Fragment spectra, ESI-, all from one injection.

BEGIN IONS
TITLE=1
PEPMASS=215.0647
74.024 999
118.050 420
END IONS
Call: Fragments with one fitting formula: 118.050 C4H8NO3-, 74.024 C2H4NO2-. Commonly read as 74.024 (glycinate), though other structures fit. No formula scored well. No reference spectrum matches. Retention 5.8 min.

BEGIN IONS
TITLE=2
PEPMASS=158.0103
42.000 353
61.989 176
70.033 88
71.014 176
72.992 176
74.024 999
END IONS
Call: Fragments with one fitting formula: 72.992 C2HO3-, 71.014 C3H3O2-. Tentative formulas, best first: C5H4NO5-, score 0.73. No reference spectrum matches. The spectrum may be mixed. Retention 5.8 min.

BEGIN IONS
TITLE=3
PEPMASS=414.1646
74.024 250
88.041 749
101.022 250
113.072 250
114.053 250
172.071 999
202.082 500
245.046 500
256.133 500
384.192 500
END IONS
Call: Fragments with one fitting formula: 172.071 C6H10N3O3-, 113.072 C5H9N2O-, 88.041 C3H6NO2-, 74.024 C2H4NO2-. Commonly read as 74.024 (glycinate), though other structures fit. No formula scored well. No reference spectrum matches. Retention 5.8 min.

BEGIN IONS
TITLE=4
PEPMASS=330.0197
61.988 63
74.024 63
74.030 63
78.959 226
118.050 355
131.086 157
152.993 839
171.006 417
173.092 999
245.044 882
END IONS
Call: Fragments with one fitting formula: 118.050 C4H8NO3-, 74.024 C2H4NO2-. No formula scored well. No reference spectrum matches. Retention 5.8 min.

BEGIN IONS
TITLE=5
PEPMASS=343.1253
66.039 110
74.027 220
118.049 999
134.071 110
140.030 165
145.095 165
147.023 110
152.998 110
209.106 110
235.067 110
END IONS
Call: No formula scored well. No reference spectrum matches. Retention 5.8 min.

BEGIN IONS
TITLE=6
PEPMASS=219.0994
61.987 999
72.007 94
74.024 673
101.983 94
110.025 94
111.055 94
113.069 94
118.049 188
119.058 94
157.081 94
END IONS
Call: Best ion formula, uncertain: C8H15N2O5-. This ion alone may not settle the call. (p = 0.82). Retention 5.8 min.

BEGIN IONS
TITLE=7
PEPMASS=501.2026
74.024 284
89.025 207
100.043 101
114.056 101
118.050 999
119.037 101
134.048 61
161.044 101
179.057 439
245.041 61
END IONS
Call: Fragments with one fitting formula: 118.050 C4H8NO3-, 114.056 C5H8NO2-, 89.025 C3H5O3-, 74.024 C2H4NO2-. Commonly read as 89.025 (lactate), 74.024 (glycinate), though other structures fit. No formula scored well. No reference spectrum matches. Retention 5.8 min.

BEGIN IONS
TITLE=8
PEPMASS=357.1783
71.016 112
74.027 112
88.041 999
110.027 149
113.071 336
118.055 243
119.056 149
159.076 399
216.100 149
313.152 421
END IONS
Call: Best ion formula, uncertain: C15H25N4O6-. Retention 5.8 min.

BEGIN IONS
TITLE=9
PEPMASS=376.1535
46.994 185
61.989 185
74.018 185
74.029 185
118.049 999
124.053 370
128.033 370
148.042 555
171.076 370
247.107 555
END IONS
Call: No formula scored well. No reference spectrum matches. Retention 5.8 min.

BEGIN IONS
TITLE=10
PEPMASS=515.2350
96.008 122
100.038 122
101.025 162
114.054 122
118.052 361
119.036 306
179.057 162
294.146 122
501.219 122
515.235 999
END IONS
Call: Fragments with one fitting formula: 101.025 C4H5O3-. No formula scored well. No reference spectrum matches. Retention 5.8 min.

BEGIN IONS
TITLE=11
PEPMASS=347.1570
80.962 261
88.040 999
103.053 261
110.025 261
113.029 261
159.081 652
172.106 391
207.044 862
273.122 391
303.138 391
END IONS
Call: Composition C13H23N4O7-; not identified further. This ion alone may not settle the call. Retention 5.8 min.

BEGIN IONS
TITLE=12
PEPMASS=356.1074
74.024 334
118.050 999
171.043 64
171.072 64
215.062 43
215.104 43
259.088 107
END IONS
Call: Fragments with one fitting formula: 118.050 C4H8NO3-, 74.024 C2H4NO2-. Commonly read as 74.024 (glycinate), though other structures fit. Tentative formulas, best first: C15H19FN3O4S-, score 0.47. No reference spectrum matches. Retention 5.8 min.

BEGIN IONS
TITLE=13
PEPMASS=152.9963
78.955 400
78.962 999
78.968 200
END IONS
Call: Composition C3H6O5P-; not identified further. This scan alone may not settle the call. Much of the strong signal is not assigned to this ion. Retention 5.8 min.

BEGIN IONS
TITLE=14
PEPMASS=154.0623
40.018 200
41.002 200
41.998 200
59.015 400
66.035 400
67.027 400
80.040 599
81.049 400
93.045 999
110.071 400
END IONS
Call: Tentatively histidine, NC(Cc1c[nH]cn1)C(=O)O or a related isomer (C6H9N3O2, [M-H]-). Retention 5.8 min.

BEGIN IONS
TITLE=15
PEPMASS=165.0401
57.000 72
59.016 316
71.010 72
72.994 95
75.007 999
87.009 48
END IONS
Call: Best ion formula, uncertain: C5H9O6-. This scan alone may not settle the call. Much of the strong signal is not assigned to this ion. Retention 5.8 min.

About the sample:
Sample origin: Homo sapiens
MS platform: ABI Sciex 6600 TripleTOF
Run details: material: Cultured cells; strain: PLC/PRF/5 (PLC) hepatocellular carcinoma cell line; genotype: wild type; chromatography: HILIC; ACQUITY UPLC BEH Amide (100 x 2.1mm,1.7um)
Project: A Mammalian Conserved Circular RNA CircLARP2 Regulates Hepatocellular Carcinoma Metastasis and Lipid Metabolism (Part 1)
